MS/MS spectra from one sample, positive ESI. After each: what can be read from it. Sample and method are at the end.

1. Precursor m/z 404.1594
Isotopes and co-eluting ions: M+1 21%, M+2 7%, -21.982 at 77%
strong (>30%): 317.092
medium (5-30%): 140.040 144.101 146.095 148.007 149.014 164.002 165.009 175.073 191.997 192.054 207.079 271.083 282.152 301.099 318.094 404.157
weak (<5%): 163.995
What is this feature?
Formula candidates: C18H27N3NaO4S+, score 0.10. tR 2.0 min. Energy setting: 15.

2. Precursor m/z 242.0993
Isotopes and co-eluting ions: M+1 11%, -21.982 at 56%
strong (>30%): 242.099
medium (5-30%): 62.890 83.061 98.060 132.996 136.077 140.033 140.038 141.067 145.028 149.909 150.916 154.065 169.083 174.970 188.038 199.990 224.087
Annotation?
Ion formula probably C9H17NNaO5+. The call may need more than this one scan. tR 2.0 min. Energy setting: 15.

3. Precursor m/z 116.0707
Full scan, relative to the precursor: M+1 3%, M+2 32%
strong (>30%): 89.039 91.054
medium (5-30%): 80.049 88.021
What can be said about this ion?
Ion formula probably C5H10NO2+. Possibly formed in the source. Much of the strong signal is not assigned to this ion. tR 2.1 min. Energy setting: 15.

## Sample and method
Mass spectrometer: Waters SYNAPT G2-S
